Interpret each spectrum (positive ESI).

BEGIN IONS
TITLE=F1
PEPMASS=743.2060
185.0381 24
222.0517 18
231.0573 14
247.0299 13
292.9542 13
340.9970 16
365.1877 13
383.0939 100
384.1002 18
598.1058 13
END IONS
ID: Tentative composition C30H40NaO20+. This scan alone may not settle the call. (p = 0.70). Retention time: 2.2 min.
Annotated peaks: 222.0517 = C11H10O5+•; 247.0299 = C5H11O11+; 383.0939 = C15H20NaO10+

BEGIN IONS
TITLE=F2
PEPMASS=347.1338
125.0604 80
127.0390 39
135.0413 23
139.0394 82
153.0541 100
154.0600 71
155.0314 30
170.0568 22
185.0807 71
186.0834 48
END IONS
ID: Ion C15H23O9+, likely [M+H]+ of C15H22O9; structure open. Retention time: 2.5 min.

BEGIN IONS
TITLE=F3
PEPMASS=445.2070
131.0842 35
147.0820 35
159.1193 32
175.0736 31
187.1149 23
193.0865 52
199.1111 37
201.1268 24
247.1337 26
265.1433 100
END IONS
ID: Likely dihydrophaseic acid 4-O-glucoside, CC(C=CC1(O)C2(C)COC1(C)CC(OC1OC(CO)C(O)C(O)C1O)C2)=CC(=O)O or a close isomer (C21H32O10, [M+H]+). Retention time: 2.8 min.

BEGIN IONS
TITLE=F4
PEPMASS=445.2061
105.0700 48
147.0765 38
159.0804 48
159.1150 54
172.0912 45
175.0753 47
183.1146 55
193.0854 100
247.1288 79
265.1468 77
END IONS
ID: Likely dihydrophaseic acid 4-O-glucoside, CC(C=CC1(O)C2(C)COC1(C)CC(OC1OC(CO)C(O)C(O)C1O)C2)=CC(=O)O or a close isomer (C21H32O10, [M+H]+). Retention time: 2.8 min.

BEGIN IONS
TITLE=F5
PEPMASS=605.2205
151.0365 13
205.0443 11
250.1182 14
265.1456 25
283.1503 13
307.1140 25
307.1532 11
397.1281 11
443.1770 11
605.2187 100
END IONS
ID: Ion formula C28H38NaO13+; adduct and structure open. This scan alone may not settle the call. (p = 0.97). Retention time: 2.9 min.
Annotated peaks: 151.0365 = C6H8NaO3+; 283.1503 = C13H24NaO5+; 307.1140 = C14H20NaO6+; 397.1281 = C20H22NaO7+; 443.1770 = C17H31O13+; 605.2187 = C28H38NaO13+ (precursor)

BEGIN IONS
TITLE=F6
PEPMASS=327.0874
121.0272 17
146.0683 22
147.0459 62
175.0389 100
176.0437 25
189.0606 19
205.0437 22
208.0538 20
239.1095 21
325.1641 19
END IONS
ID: Ion formula C18H15O6+; adduct and structure open. This scan alone may not settle the call. Some main peaks are unassigned, so the spectrum may be mixed. Retention time: 3.0 min.

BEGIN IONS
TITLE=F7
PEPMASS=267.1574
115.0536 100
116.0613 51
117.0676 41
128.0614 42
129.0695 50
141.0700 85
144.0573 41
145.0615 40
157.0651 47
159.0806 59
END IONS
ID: Tentative composition C15H23O4+. This scan alone may not settle the call. Retention time: 3.0 min.

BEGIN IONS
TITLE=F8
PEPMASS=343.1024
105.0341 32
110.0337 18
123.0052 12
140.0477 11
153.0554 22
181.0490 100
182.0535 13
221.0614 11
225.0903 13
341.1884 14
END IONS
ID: Tentative composition C15H19O9+. (p = 0.85). Retention time: 3.1 min.
Annotated peaks: 105.0341 = C7H5O+; 140.0477 = C7H8O3+•; 153.0554 = C8H9O3+; 181.0490 = C9H9O4+

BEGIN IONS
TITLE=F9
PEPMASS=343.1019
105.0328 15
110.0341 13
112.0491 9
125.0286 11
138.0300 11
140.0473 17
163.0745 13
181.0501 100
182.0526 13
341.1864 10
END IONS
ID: Ion C15H19O9+, likely [M+H]+ of C15H18O9; structure open. (p = 0.79). Retention time: 3.1 min.
Annotated peaks: 105.0328 = C7H5O+; 140.0473 = C7H8O3+•; 163.0745 = C10H11O2+; 181.0501 = C9H9O4+

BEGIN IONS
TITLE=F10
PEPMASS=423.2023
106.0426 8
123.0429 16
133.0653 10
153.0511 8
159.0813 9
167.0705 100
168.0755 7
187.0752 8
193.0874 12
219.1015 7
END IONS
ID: Ion C22H31O8+, likely [M+H]+ of C22H30O8; structure open. (p = 0.75). Retention time: 3.3 min.
Possible structures for C22H30O8 [M+H]+ (probability): 5,5'-Dimethoxysecoisolariciresinol, COc1cc(CC(CO)C(CO)Cc2cc(OC)c(O)c(OC)c2)cc(OC)c1O: 0.38; COc1cc(CCc2cc(OC)c(OCCOCCO)c(OC)c2)cc(OC)c1O: 0.03; not listed: 0.59
Annotated peaks: 133.0653 = C9H9O+; 159.0813 = C11H11O+; 167.0705 = C9H11O3+; 187.0752 = C12H11O2+; 219.1015 = C13H15O3+

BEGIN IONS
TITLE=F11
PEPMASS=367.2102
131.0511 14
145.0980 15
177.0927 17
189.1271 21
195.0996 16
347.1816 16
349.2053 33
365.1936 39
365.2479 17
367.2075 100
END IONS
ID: Tentative composition C18H32NaO6+. This scan alone may not settle the call. Retention time: 3.4 min.

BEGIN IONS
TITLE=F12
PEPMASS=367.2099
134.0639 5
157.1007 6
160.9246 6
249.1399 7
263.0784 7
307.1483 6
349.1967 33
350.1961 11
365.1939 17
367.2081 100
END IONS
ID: Tentative composition C18H32NaO6+. This scan alone may not settle the call. Retention time: 3.5 min.

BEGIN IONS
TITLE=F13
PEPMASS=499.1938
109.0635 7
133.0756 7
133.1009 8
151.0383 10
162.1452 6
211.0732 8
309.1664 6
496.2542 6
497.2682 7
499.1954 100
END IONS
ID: Tentative composition C25H32NaO9+. Another ion of the same compound would help confirm this. Retention time: 3.5 min.

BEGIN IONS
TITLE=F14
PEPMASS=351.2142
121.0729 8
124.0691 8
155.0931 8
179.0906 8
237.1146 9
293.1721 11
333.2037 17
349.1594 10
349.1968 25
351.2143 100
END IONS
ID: Tentative composition C18H32NaO5+. This spectrum alone may not be enough to confirm it. Retention time: 3.6 min.

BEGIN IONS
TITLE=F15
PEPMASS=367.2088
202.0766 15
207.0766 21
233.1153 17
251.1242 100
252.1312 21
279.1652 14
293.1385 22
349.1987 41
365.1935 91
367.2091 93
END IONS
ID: Tentative composition C20H31O6+. This scan alone may not settle the call. Some main peaks are unassigned, so the spectrum may be mixed. Retention time: 3.6 min.

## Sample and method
Organism listed for the study: Homo sapiens
Mass spectrometer: maXis
Preparation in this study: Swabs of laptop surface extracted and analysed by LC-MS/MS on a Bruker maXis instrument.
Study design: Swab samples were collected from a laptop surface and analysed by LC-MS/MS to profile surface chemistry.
Setting: laptop surface
Material: laptop surface swab
Study: laptop v3
Tags: Laptop
